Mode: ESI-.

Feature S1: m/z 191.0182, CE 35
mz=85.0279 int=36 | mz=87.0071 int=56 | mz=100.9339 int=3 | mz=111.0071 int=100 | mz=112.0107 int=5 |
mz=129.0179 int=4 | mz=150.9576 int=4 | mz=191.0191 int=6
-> Ion formula probably C6H7O7-. The call may need more than this one scan. Some main peaks are unassigned, so the spectrum may be mixed. Elutes at 915 s.

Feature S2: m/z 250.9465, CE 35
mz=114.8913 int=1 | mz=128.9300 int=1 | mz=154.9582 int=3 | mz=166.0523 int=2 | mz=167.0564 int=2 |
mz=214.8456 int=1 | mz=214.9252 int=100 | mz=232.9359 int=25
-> Reads as inorganic or metal-containing ion. Elutes at 915 s.

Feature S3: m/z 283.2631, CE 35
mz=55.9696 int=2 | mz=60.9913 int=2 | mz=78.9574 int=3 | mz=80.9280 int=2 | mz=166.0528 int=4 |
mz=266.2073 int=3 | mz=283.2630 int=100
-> Ion formula probably C18H35O2-. Elutes at 915 s.

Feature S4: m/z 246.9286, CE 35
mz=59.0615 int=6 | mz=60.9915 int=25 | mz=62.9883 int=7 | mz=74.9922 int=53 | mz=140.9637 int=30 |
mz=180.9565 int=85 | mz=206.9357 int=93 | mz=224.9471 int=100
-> Reads as inorganic or metal-containing ion. Elutes at 918 s.

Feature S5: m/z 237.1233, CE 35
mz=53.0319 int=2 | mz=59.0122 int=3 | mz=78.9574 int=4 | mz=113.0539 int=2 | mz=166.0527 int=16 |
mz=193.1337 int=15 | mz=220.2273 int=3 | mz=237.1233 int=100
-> Ion formula probably C12H17N2O3-. A better scan would help confirm this. Elutes at 922 s.

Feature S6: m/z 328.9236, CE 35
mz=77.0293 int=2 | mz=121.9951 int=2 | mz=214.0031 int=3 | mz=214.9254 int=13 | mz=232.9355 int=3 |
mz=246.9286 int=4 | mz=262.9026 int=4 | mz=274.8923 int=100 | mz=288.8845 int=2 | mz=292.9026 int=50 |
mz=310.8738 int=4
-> Reads as inorganic or metal-containing ion. Elutes at 925 s.

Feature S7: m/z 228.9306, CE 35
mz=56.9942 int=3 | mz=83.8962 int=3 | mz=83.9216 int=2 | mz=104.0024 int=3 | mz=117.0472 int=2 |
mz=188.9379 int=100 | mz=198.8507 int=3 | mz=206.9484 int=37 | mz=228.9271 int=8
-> Reads as inorganic or metal-containing ion. Elutes at 929 s.

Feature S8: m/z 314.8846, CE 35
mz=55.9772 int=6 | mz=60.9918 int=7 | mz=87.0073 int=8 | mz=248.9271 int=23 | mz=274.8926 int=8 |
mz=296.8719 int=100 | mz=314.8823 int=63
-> Reads as inorganic or metal-containing ion. A better scan would help confirm this. Elutes at 936 s.

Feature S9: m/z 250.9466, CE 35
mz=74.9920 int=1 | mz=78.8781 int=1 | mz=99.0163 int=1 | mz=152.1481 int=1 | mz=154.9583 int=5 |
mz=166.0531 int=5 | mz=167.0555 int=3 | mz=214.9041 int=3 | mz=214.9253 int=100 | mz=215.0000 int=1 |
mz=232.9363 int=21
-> Reads as inorganic or metal-containing ion. Elutes at 939 s.

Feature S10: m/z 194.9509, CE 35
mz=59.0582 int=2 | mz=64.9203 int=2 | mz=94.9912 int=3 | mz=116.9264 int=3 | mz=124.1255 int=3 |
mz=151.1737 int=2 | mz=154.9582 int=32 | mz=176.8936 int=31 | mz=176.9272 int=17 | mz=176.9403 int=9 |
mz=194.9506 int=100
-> Reads as inorganic or metal-containing ion. The spectrum may be mixed. Elutes at 939 s.

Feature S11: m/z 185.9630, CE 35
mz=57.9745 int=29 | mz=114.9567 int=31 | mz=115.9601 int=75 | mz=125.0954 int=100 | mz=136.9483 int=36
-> Reads as inorganic or metal-containing ion. Elutes at 940 s.

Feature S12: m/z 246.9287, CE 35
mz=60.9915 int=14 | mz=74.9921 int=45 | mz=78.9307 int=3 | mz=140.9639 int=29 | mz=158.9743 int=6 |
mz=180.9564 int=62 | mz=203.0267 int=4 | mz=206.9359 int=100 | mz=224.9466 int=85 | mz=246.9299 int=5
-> Reads as inorganic or metal-containing ion. Elutes at 943 s.

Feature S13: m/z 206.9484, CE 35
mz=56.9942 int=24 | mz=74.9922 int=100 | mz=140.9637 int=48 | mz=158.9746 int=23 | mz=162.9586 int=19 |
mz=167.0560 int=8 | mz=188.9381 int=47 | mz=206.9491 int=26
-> Reads as inorganic or metal-containing ion. A better scan would help confirm this. Elutes at 943 s.

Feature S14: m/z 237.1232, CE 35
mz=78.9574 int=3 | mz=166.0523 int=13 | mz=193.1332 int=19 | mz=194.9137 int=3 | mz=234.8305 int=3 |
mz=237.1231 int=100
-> Ion formula probably C12H17N2O3-. A better scan would help confirm this. Elutes at 946 s.

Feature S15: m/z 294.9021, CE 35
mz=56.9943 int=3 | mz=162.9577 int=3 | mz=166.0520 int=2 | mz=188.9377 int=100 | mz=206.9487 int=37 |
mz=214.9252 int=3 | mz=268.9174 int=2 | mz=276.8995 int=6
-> Reads as inorganic or metal-containing ion. Elutes at 953 s.

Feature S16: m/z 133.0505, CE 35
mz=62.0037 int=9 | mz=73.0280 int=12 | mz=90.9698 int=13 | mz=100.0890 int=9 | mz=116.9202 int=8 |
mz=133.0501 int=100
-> Ion formula probably C5H9O4-. A better scan would help confirm this. Elutes at 957 s.

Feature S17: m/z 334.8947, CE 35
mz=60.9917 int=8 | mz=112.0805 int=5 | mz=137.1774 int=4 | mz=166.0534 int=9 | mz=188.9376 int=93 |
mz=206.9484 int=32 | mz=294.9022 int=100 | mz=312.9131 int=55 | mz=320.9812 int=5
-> Reads as inorganic or metal-containing ion. Elutes at 961 s.

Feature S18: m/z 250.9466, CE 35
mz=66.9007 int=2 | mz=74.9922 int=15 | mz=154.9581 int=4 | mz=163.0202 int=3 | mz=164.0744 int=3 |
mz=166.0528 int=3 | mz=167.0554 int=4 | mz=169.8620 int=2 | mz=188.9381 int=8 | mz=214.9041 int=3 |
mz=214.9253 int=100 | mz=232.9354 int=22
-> Reads as inorganic or metal-containing ion. Elutes at 964 s.

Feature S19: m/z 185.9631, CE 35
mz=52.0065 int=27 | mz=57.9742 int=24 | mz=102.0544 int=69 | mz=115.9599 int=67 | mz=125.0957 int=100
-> Reads as inorganic or metal-containing ion. A better scan would help confirm this. Elutes at 964 s.

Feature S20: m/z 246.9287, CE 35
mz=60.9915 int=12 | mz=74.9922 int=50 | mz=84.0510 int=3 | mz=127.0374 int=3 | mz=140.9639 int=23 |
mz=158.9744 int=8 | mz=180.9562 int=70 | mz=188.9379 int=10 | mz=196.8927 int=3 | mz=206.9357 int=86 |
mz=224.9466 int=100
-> Reads as inorganic or metal-containing ion. Elutes at 968 s.

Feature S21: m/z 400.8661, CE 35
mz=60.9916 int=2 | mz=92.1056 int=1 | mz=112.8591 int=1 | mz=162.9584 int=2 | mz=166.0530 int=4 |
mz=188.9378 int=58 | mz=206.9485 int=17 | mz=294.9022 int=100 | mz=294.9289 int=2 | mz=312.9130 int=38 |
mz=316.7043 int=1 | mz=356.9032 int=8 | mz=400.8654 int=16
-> Reads as inorganic or metal-containing ion. Elutes at 968 s.

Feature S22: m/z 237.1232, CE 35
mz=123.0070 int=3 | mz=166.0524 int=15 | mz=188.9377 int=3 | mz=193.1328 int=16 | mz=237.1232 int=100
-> Ion formula probably C12H17N2O3-. A better scan would help confirm this. Elutes at 971 s.

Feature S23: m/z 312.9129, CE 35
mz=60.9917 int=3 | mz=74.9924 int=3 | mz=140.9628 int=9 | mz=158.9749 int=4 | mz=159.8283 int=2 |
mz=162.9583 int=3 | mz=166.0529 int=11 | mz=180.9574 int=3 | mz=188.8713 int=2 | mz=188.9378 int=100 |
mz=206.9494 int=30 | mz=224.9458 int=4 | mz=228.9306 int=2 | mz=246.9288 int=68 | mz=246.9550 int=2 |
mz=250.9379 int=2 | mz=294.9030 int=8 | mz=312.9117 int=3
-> Reads as inorganic or metal-containing ion. Elutes at 971 s.

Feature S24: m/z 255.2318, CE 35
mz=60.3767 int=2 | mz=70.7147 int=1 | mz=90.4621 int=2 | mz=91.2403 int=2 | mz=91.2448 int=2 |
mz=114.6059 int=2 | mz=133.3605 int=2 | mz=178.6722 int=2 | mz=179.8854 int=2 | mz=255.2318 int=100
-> Composition C16H31O2-; not identified further. A better scan would help confirm this. Elutes at 978 s.

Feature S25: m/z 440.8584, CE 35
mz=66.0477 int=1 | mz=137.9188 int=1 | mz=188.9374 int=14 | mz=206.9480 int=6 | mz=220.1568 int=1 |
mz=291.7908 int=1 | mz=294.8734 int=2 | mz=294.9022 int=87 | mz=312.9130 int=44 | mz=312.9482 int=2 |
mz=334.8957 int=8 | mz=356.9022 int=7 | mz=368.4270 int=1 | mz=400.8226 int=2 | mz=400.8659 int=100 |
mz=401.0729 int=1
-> Reads as inorganic or metal-containing ion. Elutes at 978 s.

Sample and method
Source: Mus musculus
MS platform: Thermo Q Exactive Orbitrap
Time: embryonic day 10
Treatment: 13C-glucose infusion of dam for 3 hours
Health: diabetic pregnancy (hyperglycemic)
Material: maternal serum
Genotype: Akita diabetic dam
Title: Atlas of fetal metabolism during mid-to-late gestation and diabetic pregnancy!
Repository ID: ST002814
